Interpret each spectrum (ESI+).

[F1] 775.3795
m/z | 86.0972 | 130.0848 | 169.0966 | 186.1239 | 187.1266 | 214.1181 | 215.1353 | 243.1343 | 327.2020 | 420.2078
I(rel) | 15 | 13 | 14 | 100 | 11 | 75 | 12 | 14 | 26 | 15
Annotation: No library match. No confident formula. Low-mass fragments fit 86.0972 C5H12N+. RT = 3.5 min

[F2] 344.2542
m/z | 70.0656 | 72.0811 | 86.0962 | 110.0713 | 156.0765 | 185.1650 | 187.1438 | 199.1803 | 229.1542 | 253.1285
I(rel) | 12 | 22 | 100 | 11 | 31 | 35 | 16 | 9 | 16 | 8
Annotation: [M+H]+ of C17H33N3O4; a weak lead is Val-Leu-Ile, CCC(C)C(NC(=O)C(CC(C)C)NC(=O)C(N)C(C)C)C(=O)O or something close to it. Class: Polypeptides. RT = 3.5 min.
Structure candidates for C17H33N3O4 [M+H]+, most likely first: Val-Ile-Ile, CCC(C)C(NC(=O)C(NC(=O)C(N)C(C)C)C(C)CC)C(=O)O: 6% | Val-Ile-Leu, CCC(C)C(NC(=O)C(N)C(C)C)C(=O)NC(CC(C)C)C(=O)O: 4% | Val-Leu-Ile, CCC(C)C(NC(=O)C(CC(C)C)NC(=O)C(N)C(C)C)C(=O)O: 3% | none of these: 87%
Annotated peaks: 70.0656 C4H8N+ | 72.0811 C4H10N+ | 86.0962 C5H12N+ | 110.0713 C5H8N3+ | 156.0765 C6H10N3O2+ (C11H24O2 lost) | 185.1650 C10H21N2O+ (C7H13NO3 lost) | 187.1438 C9H19N2O2+ (C8H15NO2 lost) | 199.1803 C11H23N2O+ (C6H11NO3 lost) | 229.1542 C11H21N2O3+ (C6H13NO lost)

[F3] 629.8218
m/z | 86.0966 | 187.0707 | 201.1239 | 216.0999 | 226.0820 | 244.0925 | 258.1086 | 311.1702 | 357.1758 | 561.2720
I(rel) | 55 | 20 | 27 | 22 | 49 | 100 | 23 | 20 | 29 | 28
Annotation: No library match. No confident formula. Low-mass fragments fit 86.0966 C5H12N+. Often a marker: 86.0966 (leucine or isoleucine immonium); isomers are possible. RT = 3.5 min

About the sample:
Organism or sample type: Mus musculus
Instrument: maXis
Preparation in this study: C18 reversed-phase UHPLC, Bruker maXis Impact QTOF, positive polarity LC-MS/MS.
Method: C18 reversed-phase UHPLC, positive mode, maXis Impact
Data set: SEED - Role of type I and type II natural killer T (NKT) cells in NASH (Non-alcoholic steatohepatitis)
